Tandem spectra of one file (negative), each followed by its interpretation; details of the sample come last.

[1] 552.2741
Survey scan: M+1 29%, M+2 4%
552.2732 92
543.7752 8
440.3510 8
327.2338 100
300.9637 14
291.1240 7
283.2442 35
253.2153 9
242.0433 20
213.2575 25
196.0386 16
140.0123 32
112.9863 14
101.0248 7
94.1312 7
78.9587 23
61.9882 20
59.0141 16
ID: Low-mass fragments fit 101.0248 C4H5O3-, 59.0141 C2H3O2-. Observed at 265 s. CE 28.

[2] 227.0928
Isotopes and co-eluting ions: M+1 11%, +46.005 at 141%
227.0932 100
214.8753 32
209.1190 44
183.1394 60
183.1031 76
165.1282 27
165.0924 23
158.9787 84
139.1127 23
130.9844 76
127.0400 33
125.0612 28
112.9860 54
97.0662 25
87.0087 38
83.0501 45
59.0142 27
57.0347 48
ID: Tentative composition C11H15O5-. Observed at 266 s. CE 28.

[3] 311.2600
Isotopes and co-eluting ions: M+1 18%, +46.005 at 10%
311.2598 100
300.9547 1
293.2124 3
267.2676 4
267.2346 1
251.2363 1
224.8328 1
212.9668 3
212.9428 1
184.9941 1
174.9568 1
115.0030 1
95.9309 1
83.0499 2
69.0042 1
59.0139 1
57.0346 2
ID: Tentative composition C19H35O3-. Observed at 265 s. CE 28.

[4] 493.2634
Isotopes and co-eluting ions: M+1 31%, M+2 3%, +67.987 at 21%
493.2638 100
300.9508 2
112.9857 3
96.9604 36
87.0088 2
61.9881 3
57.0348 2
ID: Likely formula C27H42O6S ([M-H]-, ion C27H41O6S-). Likely class: Steroids and steroid derivatives. Confidence 0.82. Observed at 265 s. CE 28.
Structure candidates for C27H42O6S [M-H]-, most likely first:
  CC(C)=CC(=O)CC(C)C1CCC2C3CC(O)C4CC(OS(=O)(=O)O)CCC4(C)C3=CCC12C 0.22
  CC(C)=CCCC(C)C1CCC2C3CC=C4CC(OS(=O)(=O)O)CCC4(C(=O)O)C3CCC12C 0.08
  CC(C=CCC(C)C1CCC2C3=CC(=O)C4CC(O)CCC4(C)C3CCC21C)COS(=O)(=O)O 0.04
  not listed 0.66
Assigned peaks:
  m/z 493.2638 C27H41O6S- precursor
  m/z 96.9604 HO4S-
  m/z 87.0088 C3H3O3-
  m/z 57.0348 C3H5O-

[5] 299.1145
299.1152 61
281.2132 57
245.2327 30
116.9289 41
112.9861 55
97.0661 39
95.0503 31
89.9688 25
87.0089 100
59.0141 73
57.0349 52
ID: Tentative composition C14H19O7-. This ion alone may not settle the call. Confidence 0.74. The spectrum may be mixed. Observed at 267 s. CE 28.
Assigned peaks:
  m/z 299.1152 C14H19O7- precursor
  m/z 97.0661 C6H9O-
  m/z 95.0503 C6H7O-
  m/z 87.0089 C3H3O3-
  m/z 59.0141 C2H3O2-
  m/z 57.0349 C3H5O-

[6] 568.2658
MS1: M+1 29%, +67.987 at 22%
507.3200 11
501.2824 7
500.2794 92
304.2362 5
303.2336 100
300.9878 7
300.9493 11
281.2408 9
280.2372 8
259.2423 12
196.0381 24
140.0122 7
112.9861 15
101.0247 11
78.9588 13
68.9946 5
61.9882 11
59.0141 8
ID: Low-mass fragments fit 101.0247 C4H5O3-, 59.0141 C2H3O2-. Observed at 269 s. CE 28.

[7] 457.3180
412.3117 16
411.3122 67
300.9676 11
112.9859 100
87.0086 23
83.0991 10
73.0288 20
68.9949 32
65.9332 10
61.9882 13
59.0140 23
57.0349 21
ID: Tentative composition C25H45O7-. Much of the strong signal is not assigned to this ion. The spectrum may be mixed. Observed at 265 s. CE 28.

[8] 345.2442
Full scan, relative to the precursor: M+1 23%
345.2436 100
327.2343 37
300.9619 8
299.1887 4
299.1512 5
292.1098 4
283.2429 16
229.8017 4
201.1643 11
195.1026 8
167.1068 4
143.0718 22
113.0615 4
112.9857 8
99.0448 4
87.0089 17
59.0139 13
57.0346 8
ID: A weak lead: FA 22:5;O, C22H34O3, [M-H]-. Confidence 0.69. Observed at 266 s. CE 28.
Assigned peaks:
  m/z 345.2436 C22H33O3- precursor
  m/z 327.2343 C22H31O2- loss of H2O
  m/z 283.2429 C21H31- loss of CH2O3
  m/z 201.1643 C15H21-
  m/z 195.1026 C11H15O3-
  m/z 143.0718 C7H11O3-
  m/z 113.0615 C6H9O2-
  m/z 99.0448 C5H7O2-
  m/z 87.0089 C3H3O3-
  m/z 59.0139 C2H3O2-
  m/z 57.0346 C3H5O-

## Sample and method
Sample origin: Mus musculus
Acquired on: Thermo Q Exactive HF hybrid Orbitrap
Medium: standard chow diet
Material: liver
Dataset: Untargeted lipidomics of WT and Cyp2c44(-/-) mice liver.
